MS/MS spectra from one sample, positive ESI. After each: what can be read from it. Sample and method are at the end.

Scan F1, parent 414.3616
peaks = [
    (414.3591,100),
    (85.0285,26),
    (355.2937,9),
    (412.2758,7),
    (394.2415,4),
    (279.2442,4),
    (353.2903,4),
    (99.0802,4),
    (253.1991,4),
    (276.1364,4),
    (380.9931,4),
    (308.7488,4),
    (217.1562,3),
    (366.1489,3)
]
Ion formula probably C24H48NO4+. This scan alone may not settle the call. Elutes at 510 s.

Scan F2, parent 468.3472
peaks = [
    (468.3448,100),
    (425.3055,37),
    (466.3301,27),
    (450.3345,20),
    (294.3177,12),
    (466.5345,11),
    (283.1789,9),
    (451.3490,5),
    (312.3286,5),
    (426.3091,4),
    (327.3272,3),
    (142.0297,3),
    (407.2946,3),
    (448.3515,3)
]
Tentatively the lipid LPE O-18:0 (C23H50NO6P, [M+H]+). Elutes at 513 s.
Peaks:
- 294.3177 C20H40N+
- 312.3286 C20H42NO+
- 327.3272 C21H43O2+
- 407.2946 C21H44O5P+ (loss of C2H7NO)
- 425.3055 C21H46O6P+ (loss of C2H5N)
- 450.3345 C23H49NO5P+ (loss of H2O)
- 468.3448 precursor

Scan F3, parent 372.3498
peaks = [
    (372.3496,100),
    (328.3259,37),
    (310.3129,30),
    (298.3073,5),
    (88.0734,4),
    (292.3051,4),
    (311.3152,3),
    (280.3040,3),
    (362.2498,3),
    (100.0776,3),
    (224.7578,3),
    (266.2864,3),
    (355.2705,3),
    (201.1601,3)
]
The ion is C22H46NO3+. This scan alone may not settle the call. Elutes at 499 s.

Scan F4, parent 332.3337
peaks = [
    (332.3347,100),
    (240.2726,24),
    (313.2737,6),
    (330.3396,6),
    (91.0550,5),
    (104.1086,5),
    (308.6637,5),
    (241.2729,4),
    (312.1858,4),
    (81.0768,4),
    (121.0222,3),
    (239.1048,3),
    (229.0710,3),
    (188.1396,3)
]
Ion formula probably C23H42N+. Elutes at 504 s.

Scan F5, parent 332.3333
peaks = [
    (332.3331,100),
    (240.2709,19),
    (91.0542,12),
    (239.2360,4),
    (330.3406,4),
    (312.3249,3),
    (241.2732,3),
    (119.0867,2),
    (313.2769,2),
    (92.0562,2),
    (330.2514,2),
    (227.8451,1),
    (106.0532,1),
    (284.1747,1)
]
[M]+ of C23H42N; a weak lead is Benzyl-dimethyl-tetradecylammonium, CCCCCCCCCCCCCC[N+](C)(C)Cc1ccccc1 or something close to it. Class: Benzene and substituted derivatives. Elutes at 497 s.
Peaks:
- 91.0542 C7H7+
- 119.0867 C9H11+
- 240.2709 C16H34N+ (loss of C7H8)
- 332.3331 precursor
Possible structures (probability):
- Benzyl-dimethyl-tetradecylammonium, CCCCCCCCCCCCCC[N+](C)(C)Cc1ccccc1 as [M]+ 0.58
- N-benzylhexadecan-1-amine, CCCCCCCCCCCCCCCCNCc1ccccc1 as [M+H]+ 0.04
- Piptamine(antibiotic), CCCCCCCCCCCCCCCN(C)Cc1ccccc1 as [M+H]+ 0.04
- not listed 0.34

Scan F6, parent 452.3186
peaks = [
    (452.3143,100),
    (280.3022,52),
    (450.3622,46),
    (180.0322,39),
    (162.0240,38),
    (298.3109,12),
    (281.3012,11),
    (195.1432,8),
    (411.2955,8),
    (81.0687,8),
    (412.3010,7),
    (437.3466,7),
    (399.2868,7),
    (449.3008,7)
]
Ion formula probably C22H47NO6P+. This scan alone may not settle the call. Elutes at 487 s.

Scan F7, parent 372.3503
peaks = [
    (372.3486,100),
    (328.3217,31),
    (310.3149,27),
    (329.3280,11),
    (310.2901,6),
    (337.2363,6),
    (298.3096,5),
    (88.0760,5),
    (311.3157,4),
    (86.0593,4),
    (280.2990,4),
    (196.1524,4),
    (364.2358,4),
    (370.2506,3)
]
The ion is C22H46NO3+. This scan alone may not settle the call. Elutes at 500 s.
Peaks:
- 86.0593 C4H8NO+
- 88.0760 C4H10NO+
- 280.2990 C19H38N+ (loss of C3H8O3)
- 298.3096 C19H40NO+ (loss of C3H6O2)
- 328.3217 C20H42NO2+ (loss of C2H4O)
- 372.3486 precursor

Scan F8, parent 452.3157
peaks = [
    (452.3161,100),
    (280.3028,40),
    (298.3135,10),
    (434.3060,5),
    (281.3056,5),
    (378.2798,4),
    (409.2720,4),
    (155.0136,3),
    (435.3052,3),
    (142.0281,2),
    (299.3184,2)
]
Tentatively the lipid LPE O-17:1 (C22H46NO6P, [M+H]+). Elutes at 492 s.
Peaks:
- 280.3028 C19H38N+
- 298.3135 C19H40NO+
- 378.2798 C19H41NO4P+ (loss of C3H6O2)
- 409.2720 C20H42O6P+ (loss of C2H5N)
- 434.3060 C22H45NO5P+ (loss of H2O)
- 452.3161 precursor

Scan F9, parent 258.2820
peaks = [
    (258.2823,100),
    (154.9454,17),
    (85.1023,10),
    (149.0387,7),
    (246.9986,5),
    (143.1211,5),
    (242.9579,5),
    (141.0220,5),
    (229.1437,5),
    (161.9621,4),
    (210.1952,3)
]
Ion formula probably C16H36NO+. May be an in-source fragment. Elutes at 499 s.

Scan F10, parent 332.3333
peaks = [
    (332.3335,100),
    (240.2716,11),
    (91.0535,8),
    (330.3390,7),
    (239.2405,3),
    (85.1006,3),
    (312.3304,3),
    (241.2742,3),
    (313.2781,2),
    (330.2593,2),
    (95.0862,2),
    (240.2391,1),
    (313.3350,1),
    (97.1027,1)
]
[M]+ of C23H42N; probably Benzyl-dimethyl-tetradecylammonium, CCCCCCCCCCCCCC[N+](C)(C)Cc1ccccc1 or a near isomer. Class: Benzene and substituted derivatives. Elutes at 498 s.
Peaks:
- 85.1006 C6H13+
- 91.0535 C7H7+
- 95.0862 C7H11+
- 97.1027 C7H13+
- 240.2716 C16H34N+ (loss of C7H8)
- 332.3335 precursor
Possible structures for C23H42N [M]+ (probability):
- Benzyl-dimethyl-tetradecylammonium, CCCCCCCCCCCCCC[N+](C)(C)Cc1ccccc1 0.83
- not listed 0.17

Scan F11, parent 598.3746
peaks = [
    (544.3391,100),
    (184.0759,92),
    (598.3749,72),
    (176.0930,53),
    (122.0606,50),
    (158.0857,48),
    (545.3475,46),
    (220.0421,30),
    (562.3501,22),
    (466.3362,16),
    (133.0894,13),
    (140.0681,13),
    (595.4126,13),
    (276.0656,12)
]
Losses from the precursor: 2 H2O to 562.3501, 3 H2O to 544.3391. Elutes at 511 s.

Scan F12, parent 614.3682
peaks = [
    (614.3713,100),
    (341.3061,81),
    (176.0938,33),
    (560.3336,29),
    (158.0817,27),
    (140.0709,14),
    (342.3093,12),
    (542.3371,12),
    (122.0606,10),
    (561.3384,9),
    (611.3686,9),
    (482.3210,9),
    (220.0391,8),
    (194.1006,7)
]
Losses from the precursor: 3 H2O to 560.3336. Elutes at 497 s.

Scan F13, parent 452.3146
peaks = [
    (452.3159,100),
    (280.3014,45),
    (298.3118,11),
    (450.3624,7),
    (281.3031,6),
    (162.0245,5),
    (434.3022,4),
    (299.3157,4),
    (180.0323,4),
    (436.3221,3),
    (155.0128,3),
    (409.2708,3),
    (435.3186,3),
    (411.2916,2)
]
Probably LPE O-17:1, C22H46NO6P, as [M+H]+. Elutes at 488 s.
Peaks:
- 280.3014 C19H38N+
- 298.3118 C19H40NO+
- 409.2708 C20H42O6P+ (loss of C2H5N)
- 411.2916 C20H44O6P+ (loss of C2H3N)
- 434.3022 C22H45NO5P+ (loss of H2O)
- 452.3159 precursor

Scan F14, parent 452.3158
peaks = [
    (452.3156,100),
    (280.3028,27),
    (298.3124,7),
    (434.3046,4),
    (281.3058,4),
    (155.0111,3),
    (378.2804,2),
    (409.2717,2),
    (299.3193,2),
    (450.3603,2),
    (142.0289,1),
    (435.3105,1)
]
Tentatively the lipid LPE O-17:1 (C22H46NO6P, [M+H]+). Elutes at 490 s.
Peaks:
- 155.0111 C3H8O5P+
- 280.3028 C19H38N+
- 298.3124 C19H40NO+
- 378.2804 C19H41NO4P+ (loss of C3H6O2)
- 409.2717 C20H42O6P+ (loss of C2H5N)
- 434.3046 C22H45NO5P+ (loss of H2O)
- 452.3156 precursor

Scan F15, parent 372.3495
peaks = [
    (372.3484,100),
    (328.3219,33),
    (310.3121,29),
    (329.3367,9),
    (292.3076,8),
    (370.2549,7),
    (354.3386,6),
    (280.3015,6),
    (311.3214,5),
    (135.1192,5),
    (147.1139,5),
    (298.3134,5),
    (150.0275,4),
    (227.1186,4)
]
Ion formula probably C22H46NO3+. Elutes at 501 s.
Peaks:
- 280.3015 C19H38N+ (loss of C3H8O3)
- 298.3134 C19H40NO+ (loss of C3H6O2)
- 310.3121 C20H40NO+ (loss of C2H6O2)
- 328.3219 C20H42NO2+ (loss of C2H4O)
- 354.3386 C22H44NO2+ (loss of H2O)
- 372.3484 precursor

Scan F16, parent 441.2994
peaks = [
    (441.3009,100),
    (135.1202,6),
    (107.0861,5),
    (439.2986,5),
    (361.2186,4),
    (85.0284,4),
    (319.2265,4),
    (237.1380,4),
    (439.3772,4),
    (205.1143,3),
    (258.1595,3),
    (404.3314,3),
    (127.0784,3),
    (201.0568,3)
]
Ion formula probably C26H42NaO4+. This ion alone may not settle the call. Elutes at 490 s.

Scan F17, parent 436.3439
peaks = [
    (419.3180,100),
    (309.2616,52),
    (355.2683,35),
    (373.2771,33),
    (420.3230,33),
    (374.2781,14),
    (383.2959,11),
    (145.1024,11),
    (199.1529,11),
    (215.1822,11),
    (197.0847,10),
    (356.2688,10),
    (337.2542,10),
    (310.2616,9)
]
The ion is C26H46NO4+. This scan alone may not settle the call. Elutes at 486 s.

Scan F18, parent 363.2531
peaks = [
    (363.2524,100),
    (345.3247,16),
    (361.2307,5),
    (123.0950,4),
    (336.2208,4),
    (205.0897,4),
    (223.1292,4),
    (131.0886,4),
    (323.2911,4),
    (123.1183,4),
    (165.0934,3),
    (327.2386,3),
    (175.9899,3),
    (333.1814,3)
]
Ion formula probably C22H35O4+. This scan alone may not settle the call. Elutes at 509 s.

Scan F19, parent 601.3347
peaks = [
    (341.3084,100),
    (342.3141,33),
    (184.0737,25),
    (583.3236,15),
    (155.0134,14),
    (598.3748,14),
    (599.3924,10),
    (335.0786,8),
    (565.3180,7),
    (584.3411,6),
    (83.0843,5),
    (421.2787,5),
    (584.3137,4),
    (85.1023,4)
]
Probably LPI 18:0, C27H53O12P, as [M+H]+. Elutes at 494 s.
Peaks:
- 83.0843 C6H11+
- 85.1023 C6H13+
- 341.3084 C21H41O3+
- 421.2787 C21H41O8+
- 565.3180 C27H50O10P+ (loss of 2 H2O)
- 583.3236 C27H52O11P+ (loss of H2O)

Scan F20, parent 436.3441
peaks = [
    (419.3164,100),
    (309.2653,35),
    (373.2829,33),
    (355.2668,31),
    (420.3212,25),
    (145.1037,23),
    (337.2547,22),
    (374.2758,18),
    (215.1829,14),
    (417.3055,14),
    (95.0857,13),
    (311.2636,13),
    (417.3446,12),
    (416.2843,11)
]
Ion formula probably C26H46NO4+. Elutes at 491 s.
Peaks:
- 95.0857 C7H11+
- 337.2547 C24H33O+ (loss of C2H13NO3)
- 355.2668 C24H35O2+ (loss of C2H11NO2)
- 419.3164 C26H43O4+ (loss of NH3)

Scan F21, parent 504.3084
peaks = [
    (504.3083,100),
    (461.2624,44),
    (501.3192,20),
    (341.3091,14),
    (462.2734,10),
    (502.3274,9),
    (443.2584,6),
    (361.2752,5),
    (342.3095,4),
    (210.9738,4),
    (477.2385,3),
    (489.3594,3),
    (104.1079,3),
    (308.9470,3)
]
Probably LPE 18:0, C23H48NO7P, as [M+Na]+. Elutes at 500 s.
Peaks:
- 104.1079 C5H14NO+
- 341.3091 C21H41O3+
- 443.2584 C21H41NaO6P+ (loss of C2H7NO)
- 461.2624 C21H43NaO7P+ (loss of C2H5N)
- 504.3083 precursor

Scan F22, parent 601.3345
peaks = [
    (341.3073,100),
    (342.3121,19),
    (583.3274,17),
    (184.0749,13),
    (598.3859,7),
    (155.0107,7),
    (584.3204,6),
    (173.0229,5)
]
Probably LPI 18:0, C27H53O12P, as [M+H]+. Elutes at 491 s.
Peaks:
- 155.0107 C3H8O5P+
- 341.3073 C21H41O3+
- 583.3274 C27H52O11P+ (loss of H2O)

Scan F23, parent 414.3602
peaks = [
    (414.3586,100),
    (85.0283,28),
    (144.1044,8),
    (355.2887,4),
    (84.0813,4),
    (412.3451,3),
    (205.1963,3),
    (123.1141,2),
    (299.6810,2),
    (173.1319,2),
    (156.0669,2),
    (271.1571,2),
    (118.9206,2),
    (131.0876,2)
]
Ion formula probably C24H48NO4+. Class: Fatty Acyls. Elutes at 507 s.
Peaks:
- 84.0813 C5H10N+
- 85.0283 C4H5O2+
- 156.0669 C7H10NO3+
- 173.1319 C13H17+
- 205.1963 C15H25+
- 355.2887 C21H39O4+ (loss of C3H9N)
- 414.3586 precursor

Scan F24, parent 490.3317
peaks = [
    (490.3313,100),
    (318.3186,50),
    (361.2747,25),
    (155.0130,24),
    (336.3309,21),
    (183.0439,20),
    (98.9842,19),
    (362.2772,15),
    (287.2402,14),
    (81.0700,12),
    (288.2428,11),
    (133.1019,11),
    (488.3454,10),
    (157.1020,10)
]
Tentatively the lipid LPE O-20:3 (C25H48NO6P, [M+H]+). This scan alone may not settle the call. Elutes at 495 s.
Peaks:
- 81.0700 C6H9+
- 98.9842 H4O4P+
- 133.1019 C10H13+
- 157.1020 C12H13+
- 318.3186 C22H40N+
- 361.2747 C23H37O3+
- 490.3313 precursor

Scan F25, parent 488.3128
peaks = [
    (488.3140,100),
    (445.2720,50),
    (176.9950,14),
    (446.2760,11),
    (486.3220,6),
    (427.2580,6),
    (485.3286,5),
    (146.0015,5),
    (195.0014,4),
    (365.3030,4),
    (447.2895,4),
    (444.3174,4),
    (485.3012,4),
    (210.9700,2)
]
Tentatively the lipid LPE O-18:1 (C23H48NO6P, [M+Na]+). Elutes at 518 s.
Peaks:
- 146.0015 C4H5NO3P+
- 365.3030 C21H42NaO3+
- 427.2580 C21H41NaO5P+ (loss of C2H7NO)
- 445.2720 C21H43NaO6P+ (loss of C2H5N)
- 488.3140 precursor

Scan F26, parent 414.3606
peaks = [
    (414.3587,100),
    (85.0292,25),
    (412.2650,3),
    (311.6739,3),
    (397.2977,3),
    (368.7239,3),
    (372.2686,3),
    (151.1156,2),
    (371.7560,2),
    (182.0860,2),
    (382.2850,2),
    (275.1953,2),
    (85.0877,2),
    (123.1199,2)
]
Ion formula probably C24H48NO4+. This scan alone may not settle the call. Elutes at 509 s.
Peaks:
- 85.0292 C4H5O2+
- 414.3587 precursor

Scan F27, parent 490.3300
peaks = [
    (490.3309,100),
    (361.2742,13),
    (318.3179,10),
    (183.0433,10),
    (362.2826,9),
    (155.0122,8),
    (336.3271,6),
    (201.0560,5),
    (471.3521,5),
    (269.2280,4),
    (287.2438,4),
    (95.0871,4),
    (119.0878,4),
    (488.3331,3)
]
Tentatively the lipid LPE O-20:3 (C25H48NO6P, [M+H]+). This scan alone may not settle the call. Elutes at 494 s.
Peaks:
- 95.0871 C7H11+
- 201.0560 C12H9O3+
- 269.2280 C20H29+
- 318.3179 C22H40N+
- 336.3271 C22H42NO+
- 361.2742 C23H37O3+
- 362.2826 C19H41NO3P+
- 490.3309 precursor

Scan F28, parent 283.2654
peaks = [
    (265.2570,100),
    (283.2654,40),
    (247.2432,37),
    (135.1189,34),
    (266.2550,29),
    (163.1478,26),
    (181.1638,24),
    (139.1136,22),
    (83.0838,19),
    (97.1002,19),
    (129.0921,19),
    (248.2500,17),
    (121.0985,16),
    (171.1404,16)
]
The ion is C18H35O2+. Elutes at 508 s.

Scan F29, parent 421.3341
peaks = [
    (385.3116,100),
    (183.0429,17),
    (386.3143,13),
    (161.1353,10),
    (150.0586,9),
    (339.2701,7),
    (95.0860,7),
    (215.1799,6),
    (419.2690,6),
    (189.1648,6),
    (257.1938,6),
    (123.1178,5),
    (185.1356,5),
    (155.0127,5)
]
[M+H]+ of C26H44O4; a weak lead is CCOC(=O)CCC(C)C1CCC2C3CCC4CC(O)CCC4(C)C3CC(O)C12C or something close to it. Class: Steroids and steroid derivatives. Elutes at 516 s.
Peaks:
- 95.0860 C7H11+
- 123.1178 C9H15+
- 189.1648 C14H21+
- 215.1799 C16H23+
- 339.2701 C24H35O+ (loss of C2H10O3)
- 385.3116 C26H41O2+ (loss of 2 H2O)
Possible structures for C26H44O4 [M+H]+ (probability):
- CCOC(=O)CCC(C)C1CCC2C3CCC4CC(O)CCC4(C)C3CC(O)C12C 0.19
- CCOC(=O)CCC(C)C1CCC2C3CC(O)C4CC(O)CCC4(C)C3CCC12C 0.06
- CCOC(=O)CCC(C)C1CCC2C3C(O)CC4CC(O)CCC4(C)C3CCC12C 0.05
- not listed 0.70

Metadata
Species: Mus musculus
Instrument: maXis
Preparation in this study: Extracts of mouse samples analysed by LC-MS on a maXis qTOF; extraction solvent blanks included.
Model: MUP-uPA
Genotype: Cd8a knockout
Study: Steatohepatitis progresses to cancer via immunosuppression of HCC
